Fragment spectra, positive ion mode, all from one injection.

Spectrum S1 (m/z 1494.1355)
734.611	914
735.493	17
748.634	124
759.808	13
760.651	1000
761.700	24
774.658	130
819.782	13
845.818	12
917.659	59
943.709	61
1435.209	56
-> Ion formula probably C80H164N2NaO16P2+. This ion alone may not settle the call. Much of the strong signal is not assigned to this ion. Eluted at 53.9 min.

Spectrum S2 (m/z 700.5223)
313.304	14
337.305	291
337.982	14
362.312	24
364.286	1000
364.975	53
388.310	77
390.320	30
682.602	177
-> The ion is C39H75NO7P+. Class: Glycerophospholipids. This scan alone may not settle the call. (p = 0.97). Eluted at 53.9 min.

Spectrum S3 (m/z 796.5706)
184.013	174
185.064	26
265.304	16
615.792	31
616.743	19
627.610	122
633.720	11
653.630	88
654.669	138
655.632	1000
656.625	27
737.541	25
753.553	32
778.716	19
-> Ion formula probably C45H81NO8P+. What was isolated is the M+2 isotope of that ion. Eluted at 54.5 min.

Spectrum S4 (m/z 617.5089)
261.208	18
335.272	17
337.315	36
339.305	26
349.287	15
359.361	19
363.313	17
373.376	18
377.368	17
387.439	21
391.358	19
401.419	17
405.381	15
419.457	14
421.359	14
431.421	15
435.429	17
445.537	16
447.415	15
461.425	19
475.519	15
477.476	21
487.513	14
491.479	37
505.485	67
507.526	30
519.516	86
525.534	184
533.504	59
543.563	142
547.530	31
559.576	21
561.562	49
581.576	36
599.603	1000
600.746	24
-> Ion formula probably C39H69O5+. Much of the strong signal is not assigned to this ion. Eluted at 54.8 min.

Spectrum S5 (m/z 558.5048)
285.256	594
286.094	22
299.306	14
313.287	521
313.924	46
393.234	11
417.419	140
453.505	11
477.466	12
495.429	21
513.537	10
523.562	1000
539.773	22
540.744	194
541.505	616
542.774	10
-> Ion formula probably C33H68NO5+. This scan alone may not settle the call. Much of the strong signal is not assigned to this ion. Eluted at 55.6 min.

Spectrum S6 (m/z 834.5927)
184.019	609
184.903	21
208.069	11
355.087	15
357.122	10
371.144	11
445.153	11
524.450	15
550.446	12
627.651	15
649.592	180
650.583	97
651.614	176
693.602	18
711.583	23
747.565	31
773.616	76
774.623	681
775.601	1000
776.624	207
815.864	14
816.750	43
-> Ion formula probably C48H85NO8P+. Eluted at 55.7 min.

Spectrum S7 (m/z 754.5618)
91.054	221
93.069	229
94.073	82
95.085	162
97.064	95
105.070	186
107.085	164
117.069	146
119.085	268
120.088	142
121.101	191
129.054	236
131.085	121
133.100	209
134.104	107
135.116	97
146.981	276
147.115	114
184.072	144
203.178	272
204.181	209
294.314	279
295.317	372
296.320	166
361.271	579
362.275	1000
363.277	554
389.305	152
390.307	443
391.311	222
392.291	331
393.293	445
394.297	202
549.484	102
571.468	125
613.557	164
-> By mass alone: 135.116 C10H15+, 133.100 C10H13+, 131.085 C10H11+, 129.054 C6H9O3+, 121.101 C9H13+, 119.085 C9H11+, 117.069 C9H9+, 107.085 C8H11+, 105.070 C8H9+, 97.064 C6H9O+, 95.085 C7H11+, 93.069 C7H9+, 91.054 C7H7+. Possible markers: 91.054 (benzyl or tropylium). Eluted at 56.1 min.

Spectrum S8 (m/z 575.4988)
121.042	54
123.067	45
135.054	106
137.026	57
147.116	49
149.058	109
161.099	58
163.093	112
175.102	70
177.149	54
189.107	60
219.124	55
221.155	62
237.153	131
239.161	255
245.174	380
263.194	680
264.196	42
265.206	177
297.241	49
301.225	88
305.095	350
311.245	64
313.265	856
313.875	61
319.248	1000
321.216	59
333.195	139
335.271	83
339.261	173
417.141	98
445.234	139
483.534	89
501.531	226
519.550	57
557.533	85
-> Ion formula probably C37H67O4+. This scan alone may not settle the call. Much of the strong signal is not assigned to this ion. Eluted at 56.6 min.

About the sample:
Organism or sample type: Mus musculus
MS platform: LTQ Orbitrap Velos Pro
Material: lung
Time: 7 days
Method: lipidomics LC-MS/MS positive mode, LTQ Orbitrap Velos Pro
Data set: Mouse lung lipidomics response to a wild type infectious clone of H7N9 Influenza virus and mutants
